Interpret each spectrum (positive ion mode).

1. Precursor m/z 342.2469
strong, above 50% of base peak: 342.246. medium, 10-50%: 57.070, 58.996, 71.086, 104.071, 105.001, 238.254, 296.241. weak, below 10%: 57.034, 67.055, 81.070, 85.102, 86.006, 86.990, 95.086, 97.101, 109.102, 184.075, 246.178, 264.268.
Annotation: Losses from the precursor: CH2O2 to 296.241. Ranked ion formulas (unconfirmed): C19H36NO2S+, score 0.90. Top candidate: [M+H]+ of C19H35NO2S. If C19H36NO2S+: assigned ions: 296.241 C18H34NS+, 264.268 C18H34N+, 238.254 C16H32N+, 109.102 C8H13+, 105.001 C3H5O2S+, 104.071 C4H10NO2+, 97.101 C7H13+, 95.086 C7H11+, 86.990 C3H3OS+, 86.006 C3H4NS+, 85.102 C6H13+, 81.070 C6H9+, 71.086 C5H11+, 67.055 C5H7+, 58.996 C2H3S+, 57.070 C4H9+, 57.034 C3H5O+. RT 8.1 min.

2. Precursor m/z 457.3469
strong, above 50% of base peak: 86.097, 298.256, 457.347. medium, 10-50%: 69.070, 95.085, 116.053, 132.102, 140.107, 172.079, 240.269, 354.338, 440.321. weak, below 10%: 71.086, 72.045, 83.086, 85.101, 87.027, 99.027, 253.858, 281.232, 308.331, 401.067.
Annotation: Ion C25H49N2O3S+, likely [M+H]+ of C25H48N2O3S; structure open. Class: Carboxylic acids and derivatives. (p = 0.88). RT 8.6 min.
Annotated peaks: 69.070 C5H9+; 71.086 C5H11+; 72.045 C3H6NO+; 83.086 C6H11+; 85.101 C6H13+; 86.097 C5H12N+; 87.027 C4H7S+; 95.085 C7H11+; 99.027 C5H7S+; 116.053 C5H10NS+; 132.102 C6H14NO2+; 140.107 C8H14NO+; 172.079 C8H14NOS+; 240.269 C16H34N+; 298.256 C18H36NS+; 308.331 C21H42N+; 354.338 C22H44NO2+; 440.321 C25H46NO3S+ loss of NH3; 457.347 C25H49N2O3S+ precursor

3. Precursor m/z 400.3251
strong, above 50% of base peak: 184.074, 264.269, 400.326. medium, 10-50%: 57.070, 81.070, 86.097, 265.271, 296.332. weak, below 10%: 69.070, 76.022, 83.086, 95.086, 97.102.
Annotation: By mass alone: 97.102 C7H13+, 95.086 C7H11+, 86.097 C5H12N+, 83.086 C6H11+, 81.070 C6H9+, 69.070 C5H9+, 57.070 C4H9+. RT 8.9 min.

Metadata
Organism: Mus musculus
Acquired on: Q Exactive
Sample: extract: methanol-water (1:1); method: reverse phase C18, positive ESI, Q Exactive
Project: ABX 3D Mouse Plates 1-16
Repository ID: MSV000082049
